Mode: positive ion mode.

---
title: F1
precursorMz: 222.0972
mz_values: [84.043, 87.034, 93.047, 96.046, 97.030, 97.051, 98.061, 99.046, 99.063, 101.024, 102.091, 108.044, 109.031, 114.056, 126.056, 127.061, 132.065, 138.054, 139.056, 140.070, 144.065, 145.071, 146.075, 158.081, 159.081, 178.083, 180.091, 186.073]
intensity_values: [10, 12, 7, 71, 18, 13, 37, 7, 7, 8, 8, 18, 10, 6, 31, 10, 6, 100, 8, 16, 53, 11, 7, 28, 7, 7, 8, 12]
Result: [M+H]+ of C8H15NO6; a weak lead is N-acetylglucosamine, CC(=O)NC1C(O)OC(CO)C(O)C1O or something close to it. Class: Organooxygen compounds. Estimated probability 0.58. Observed at 0.3 min.
Peak assignments: 158.081 C7H12NO3+; 144.065 C6H10NO3+; 140.070 C7H10NO2+; 138.054 C7H8NO2+; 132.065 C5H10NO3+; 108.044 C6H6NO+; 102.091 C5H12NO+; 98.061 C5H8NO+; 84.043 C4H6NO+
Candidates for C8H15NO6 [M+H]+, with the chance of each: 38% N-acetylglucosamine, CC(=O)NC1C(O)OC(CO)C(O)C1O; 19% N-Acetyl-D-Mannosamine, CC(=O)NC(C=O)C(O)C(O)C(O)CO; 3% CC(=O)NC1C(O)C(O)OC(CO)C1O; 3% C=C(O)NC1C(O)OC(CO)C(O)C1O; 37% something else

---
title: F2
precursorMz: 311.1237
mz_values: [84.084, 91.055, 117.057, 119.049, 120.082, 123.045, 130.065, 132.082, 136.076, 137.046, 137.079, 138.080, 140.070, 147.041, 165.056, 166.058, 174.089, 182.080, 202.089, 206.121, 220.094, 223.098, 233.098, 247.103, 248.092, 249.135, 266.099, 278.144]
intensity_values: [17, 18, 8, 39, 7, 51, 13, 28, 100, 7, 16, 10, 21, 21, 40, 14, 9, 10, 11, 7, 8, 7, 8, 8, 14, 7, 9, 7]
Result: Likely Glutamyltyrosine, NC(CCC(=O)NC(Cc1ccc(O)cc1)C(=O)O)C(=O)O or a close isomer (C14H18N2O6, [M+H]+). Class: Carboxylic acids and derivatives. Estimated probability 0.76. Observed at 0.6 min.
Peak assignments: 248.092 C13H14NO4+; 182.080 C9H12NO3+; 140.070 C7H10NO2+; 136.076 C8H10NO+; 132.082 C9H10N+; 130.065 C9H8N+; 119.049 C8H7O+; 91.055 C7H7+
Candidates for C14H18N2O6 [M+H]+, with the chance of each: 47% Glutamyltyrosine, NC(CCC(=O)NC(Cc1ccc(O)cc1)C(=O)O)C(=O)O; 7% alpha-Glutamyl-Tyrosine, NC(CCC(=O)O)C(=O)NC(Cc1ccc(O)cc1)C(=O)O; 6% tyrosylglutamic acid, NC(Cc1ccc(O)cc1)C(=O)NC(CCC(=O)O)C(=O)O; 40% something else

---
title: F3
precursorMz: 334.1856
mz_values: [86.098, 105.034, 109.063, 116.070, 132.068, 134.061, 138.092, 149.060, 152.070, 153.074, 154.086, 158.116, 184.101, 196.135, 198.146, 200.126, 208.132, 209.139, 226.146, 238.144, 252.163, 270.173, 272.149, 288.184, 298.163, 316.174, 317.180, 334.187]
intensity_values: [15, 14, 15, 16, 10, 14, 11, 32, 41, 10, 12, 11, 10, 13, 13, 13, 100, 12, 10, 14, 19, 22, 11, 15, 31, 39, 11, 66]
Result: Tentative composition C15H28NO7+. Observed at 0.6 min.

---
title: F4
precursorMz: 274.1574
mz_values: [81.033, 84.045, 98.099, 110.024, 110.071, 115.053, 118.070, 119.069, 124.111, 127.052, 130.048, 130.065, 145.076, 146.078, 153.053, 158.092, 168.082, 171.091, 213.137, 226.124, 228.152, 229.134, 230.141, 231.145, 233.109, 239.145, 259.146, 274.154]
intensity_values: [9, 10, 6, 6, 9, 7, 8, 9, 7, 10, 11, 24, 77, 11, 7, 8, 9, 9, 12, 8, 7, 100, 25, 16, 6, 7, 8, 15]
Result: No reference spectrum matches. No confident formula. Fragments with one fitting formula: 158.092 C6H12N3O2+, 130.065 C9H8N+, 115.053 C9H7+, 110.071 C5H8N3+, 84.045 C4H6NO+, 81.033 C5H5O+. Often a marker: 130.065 (indole methylene); isomers are possible. Observed at 0.6 min.

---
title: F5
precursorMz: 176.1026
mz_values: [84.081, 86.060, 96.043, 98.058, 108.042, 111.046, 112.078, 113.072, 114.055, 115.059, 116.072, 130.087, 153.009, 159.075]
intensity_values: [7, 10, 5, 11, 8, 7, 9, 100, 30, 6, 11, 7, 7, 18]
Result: The ion is C6H14N3O3+. A better scan would help confirm this. Observed at 0.3 min.

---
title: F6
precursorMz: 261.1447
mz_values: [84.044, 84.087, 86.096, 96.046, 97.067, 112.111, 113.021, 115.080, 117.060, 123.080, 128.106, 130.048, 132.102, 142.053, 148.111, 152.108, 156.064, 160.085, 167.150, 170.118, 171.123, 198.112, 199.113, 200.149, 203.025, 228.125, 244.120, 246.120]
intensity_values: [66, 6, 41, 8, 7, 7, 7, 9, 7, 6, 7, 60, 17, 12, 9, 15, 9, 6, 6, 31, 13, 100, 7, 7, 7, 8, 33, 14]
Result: Ion C11H21N2O5+, likely [M+H]+ of C11H20N2O5; structure open. Class: Carboxylic acids and derivatives. Estimated probability 0.78. Observed at 0.8 min.
Peak assignments: 198.112 C10H16NO3+; 170.118 C9H16NO2+; 148.111 C10H14N+; 142.053 C9H6N2+•; 132.102 C6H14NO2+; 128.106 C7H14NO+; 123.080 C8H11O+; 112.111 C7H14N+; 86.096 C5H12N+; 84.044 C4H6NO+
Candidates for C11H20N2O5 [M+H]+, with the chance of each: 21% gamma-Glutamylleucine, CC(C)CC(NC(=O)CCC(N)C(=O)O)C(=O)O; 18% gamma-Glu-Ile, CCC(C)C(NC(=O)CCC(N)C(=O)O)C(=O)O; 61% something else

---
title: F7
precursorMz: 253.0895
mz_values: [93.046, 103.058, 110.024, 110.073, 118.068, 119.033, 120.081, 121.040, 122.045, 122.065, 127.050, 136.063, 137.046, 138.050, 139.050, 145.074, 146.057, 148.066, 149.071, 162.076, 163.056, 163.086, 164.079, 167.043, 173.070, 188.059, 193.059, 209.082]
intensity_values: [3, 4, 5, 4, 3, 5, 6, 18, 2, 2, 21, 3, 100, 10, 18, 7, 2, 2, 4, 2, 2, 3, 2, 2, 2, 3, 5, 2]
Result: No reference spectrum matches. No confident formula. Fragments with one fitting formula: 139.050 C6H7N2O2+, 127.050 C5H7N2O2+, 110.024 C5H4NO2+. Observed at 0.4 min.

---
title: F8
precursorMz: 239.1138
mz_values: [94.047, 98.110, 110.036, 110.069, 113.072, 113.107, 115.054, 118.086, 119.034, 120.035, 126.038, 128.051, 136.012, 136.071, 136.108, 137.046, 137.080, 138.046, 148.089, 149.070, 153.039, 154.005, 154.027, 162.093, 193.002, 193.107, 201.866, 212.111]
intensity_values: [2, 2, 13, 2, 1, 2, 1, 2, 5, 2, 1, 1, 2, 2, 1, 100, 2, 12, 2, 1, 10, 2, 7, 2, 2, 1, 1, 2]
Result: Ion C10H15N4O3+, likely [M+H]+ of C10H14N4O3; structure open. Estimated probability 0.87. Observed at 0.7 min.
Peak assignments: 137.046 C5H5N4O+; 119.034 C5H3N4+; 110.036 C4H4N3O+
Candidates for C10H14N4O3 [M+H]+, with the chance of each: 15% 9-(1-hydroxybutan-2-yloxymethyl)-1H-purin-6-one, CCC(CO)OCn1cnc2c(=O)[nH]cnc21; 6% 9-[1-(1-hydroxypropan-2-yloxy)ethyl]-1H-purin-6-one, CC(CO)OC(C)n1cnc2c(=O)[nH]cnc21; 5% 9-[4-hydroxy-3-(hydroxymethyl)butyl]-1H-purin-6-one, O=c1[nH]cnc2c1ncn2CCC(CO)CO; 74% something else

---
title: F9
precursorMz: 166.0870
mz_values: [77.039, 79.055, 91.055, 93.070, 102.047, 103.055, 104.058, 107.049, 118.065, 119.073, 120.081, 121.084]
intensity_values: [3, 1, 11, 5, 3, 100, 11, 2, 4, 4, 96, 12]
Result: [M+H]+ of C9H11NO2; a weak lead is Phenylalanine, NC(Cc1ccccc1)C(=O)O or something close to it. Estimated probability 0.54. Observed at 0.5 min.
Peak assignments: 120.081 C8H10N+; 103.055 C8H7+; 93.070 C7H9+; 91.055 C7H7+
Candidates for C9H11NO2 [M+H]+, with the chance of each: 36% Phenylalanine, NC(Cc1ccccc1)C(=O)O; 64% something else

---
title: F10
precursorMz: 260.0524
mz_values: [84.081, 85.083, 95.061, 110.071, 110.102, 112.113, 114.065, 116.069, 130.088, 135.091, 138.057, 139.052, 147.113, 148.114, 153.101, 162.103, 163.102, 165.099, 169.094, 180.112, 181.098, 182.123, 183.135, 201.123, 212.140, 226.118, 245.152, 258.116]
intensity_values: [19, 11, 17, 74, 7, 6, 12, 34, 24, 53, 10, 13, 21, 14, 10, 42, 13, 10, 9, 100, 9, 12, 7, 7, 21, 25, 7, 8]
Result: Tentative composition C8H15KNO6+. Another ion of the same compound would help confirm this. Much of the strong signal is not assigned to this ion. Observed at 0.3 min.

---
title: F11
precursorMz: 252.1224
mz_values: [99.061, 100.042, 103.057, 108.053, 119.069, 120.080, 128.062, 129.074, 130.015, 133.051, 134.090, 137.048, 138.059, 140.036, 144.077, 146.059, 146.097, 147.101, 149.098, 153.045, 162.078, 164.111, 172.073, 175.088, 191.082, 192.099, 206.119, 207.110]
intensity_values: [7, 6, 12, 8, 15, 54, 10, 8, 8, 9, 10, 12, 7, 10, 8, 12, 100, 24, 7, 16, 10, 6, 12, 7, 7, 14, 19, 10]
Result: Ion C13H18NO4+, likely [M+H]+ of C13H17NO4; structure open. Estimated probability 0.89. Observed at 0.8 min.
Peak assignments: 146.097 C10H12N+; 146.059 C9H8NO+; 120.080 C8H10N+; 119.069 C5H11O3+
Candidates for C13H17NO4 [M+H]+, with the chance of each: 20% 1-methyl hydrogen 3-phenyl-2(s),2'(s)-iminodipropionate, COC(=O)C(Cc1ccccc1)NC(C)C(=O)O; 3% COC(=O)C(C)NC(Cc1ccccc1)C(=O)O (in silico); 77% something else

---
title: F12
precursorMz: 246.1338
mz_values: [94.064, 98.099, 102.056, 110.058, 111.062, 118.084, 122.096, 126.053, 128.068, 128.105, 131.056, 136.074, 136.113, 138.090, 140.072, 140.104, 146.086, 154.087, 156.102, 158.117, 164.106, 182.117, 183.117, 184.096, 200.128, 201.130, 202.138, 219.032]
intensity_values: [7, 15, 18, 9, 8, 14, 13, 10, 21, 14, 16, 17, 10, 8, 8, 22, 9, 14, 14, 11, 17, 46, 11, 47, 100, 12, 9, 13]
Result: Ion C11H20NO5+, likely [M+H]+ of C11H19NO5; structure open. A better scan would help confirm this. Estimated probability 0.87. Observed at 0.4 min.
Peak assignments: 200.128 C10H18NO3+; 184.096 C9H14NO3+; 182.117 C10H16NO2+; 164.106 C10H14NO+; 158.117 C8H16NO2+; 156.102 C8H14NO2+; 122.096 C8H12N+

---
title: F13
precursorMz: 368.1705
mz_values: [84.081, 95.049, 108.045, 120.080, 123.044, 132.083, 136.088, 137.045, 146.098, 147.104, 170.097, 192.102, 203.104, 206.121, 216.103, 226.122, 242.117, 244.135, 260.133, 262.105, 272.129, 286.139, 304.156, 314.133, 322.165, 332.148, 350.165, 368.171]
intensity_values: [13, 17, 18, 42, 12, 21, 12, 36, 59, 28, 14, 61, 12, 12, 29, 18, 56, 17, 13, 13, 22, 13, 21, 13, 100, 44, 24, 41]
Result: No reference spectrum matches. No confident formula. Precursor loses 2 H2O to 332.148, CH2O2 to 322.165. Fragments with one fitting formula: 137.045 C5H5N4O+, 123.044 C7H7O2+, 108.045 C6H6NO+, 95.049 C6H7O+, 84.081 C5H10N+. Observed at 0.6 min.

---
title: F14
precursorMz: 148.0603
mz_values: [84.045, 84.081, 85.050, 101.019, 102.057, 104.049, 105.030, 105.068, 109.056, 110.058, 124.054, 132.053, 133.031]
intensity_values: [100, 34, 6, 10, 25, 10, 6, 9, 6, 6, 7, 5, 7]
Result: The ion is C5H10NO4+. A better scan would help confirm this. Observed at 0.3 min.

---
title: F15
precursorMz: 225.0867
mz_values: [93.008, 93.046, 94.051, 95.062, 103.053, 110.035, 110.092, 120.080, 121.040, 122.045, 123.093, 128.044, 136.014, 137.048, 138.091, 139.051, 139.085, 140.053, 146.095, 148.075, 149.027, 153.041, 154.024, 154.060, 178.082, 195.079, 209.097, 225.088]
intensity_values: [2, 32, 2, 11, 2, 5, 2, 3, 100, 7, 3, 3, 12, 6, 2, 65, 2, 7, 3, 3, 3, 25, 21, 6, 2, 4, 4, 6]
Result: Ion C10H13N2O4+, likely [M+H]+ of C10H12N2O4; structure open. A better scan would help confirm this. Estimated probability 0.80. Observed at 0.4 min.
Peak assignments: 225.088 C10H13N2O4+ precursor; 153.041 C7H7NO3+•; 139.051 C6H7N2O2+; 121.040 C6H5N2O+

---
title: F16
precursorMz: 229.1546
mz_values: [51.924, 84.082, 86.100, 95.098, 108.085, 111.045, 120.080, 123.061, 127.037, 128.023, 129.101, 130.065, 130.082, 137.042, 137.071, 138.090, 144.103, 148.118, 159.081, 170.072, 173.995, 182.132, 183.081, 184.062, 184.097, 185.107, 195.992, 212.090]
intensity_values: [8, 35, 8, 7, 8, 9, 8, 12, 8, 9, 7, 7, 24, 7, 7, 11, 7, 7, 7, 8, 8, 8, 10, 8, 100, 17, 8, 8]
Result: Ion C11H21N2O3+, likely [M+H]+ of C11H20N2O3; structure open. Estimated probability 0.71. Observed at 0.6 min.
Peak assignments: 184.097 C9H14NO3+; 138.090 C8H12NO+; 130.065 C9H8N+; 120.080 C8H10N+; 111.045 C6H7O2+

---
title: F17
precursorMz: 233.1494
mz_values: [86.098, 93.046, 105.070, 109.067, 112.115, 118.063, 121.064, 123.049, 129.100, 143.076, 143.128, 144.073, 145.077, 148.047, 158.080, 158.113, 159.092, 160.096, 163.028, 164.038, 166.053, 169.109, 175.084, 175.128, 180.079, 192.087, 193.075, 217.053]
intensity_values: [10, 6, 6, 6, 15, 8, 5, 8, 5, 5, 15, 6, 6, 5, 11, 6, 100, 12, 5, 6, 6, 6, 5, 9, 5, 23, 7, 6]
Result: Tentative composition C10H21N2O4+. A better scan would help confirm this. Observed at 0.6 min.

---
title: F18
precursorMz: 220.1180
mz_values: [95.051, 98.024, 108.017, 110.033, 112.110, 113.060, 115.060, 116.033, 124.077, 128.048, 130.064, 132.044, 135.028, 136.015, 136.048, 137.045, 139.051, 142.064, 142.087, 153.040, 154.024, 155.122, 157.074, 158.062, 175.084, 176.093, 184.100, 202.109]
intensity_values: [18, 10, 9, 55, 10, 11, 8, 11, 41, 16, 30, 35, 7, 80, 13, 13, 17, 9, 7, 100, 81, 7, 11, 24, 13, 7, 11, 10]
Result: Tentative composition C9H18NO5+. Much of the strong signal is not assigned to this ion. Observed at 0.5 min.

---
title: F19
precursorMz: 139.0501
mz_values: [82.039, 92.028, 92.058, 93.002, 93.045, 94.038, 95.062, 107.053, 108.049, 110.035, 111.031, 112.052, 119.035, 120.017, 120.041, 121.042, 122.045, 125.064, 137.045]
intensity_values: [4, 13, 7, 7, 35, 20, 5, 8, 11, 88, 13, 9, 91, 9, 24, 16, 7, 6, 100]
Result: The ion is C6H7N2O2+. A better scan would help confirm this. Much of the strong signal is not assigned to this ion. Observed at 0.3 min.

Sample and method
Sample origin: Mus musculus
Mass spectrometer: impact
Study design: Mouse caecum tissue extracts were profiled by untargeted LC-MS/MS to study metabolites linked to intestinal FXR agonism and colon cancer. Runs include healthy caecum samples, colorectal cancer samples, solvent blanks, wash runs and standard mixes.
Sample metadata: health: healthy; extract: methanol-water (1:1); method: C18 RP-UHPLC, Bruker Maxis Impact, positive ESI; material: caecum tissue
Dataset: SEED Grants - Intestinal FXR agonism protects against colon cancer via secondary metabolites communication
Keywords: SEED Grants, Mouse, GNPS, Metabolomics
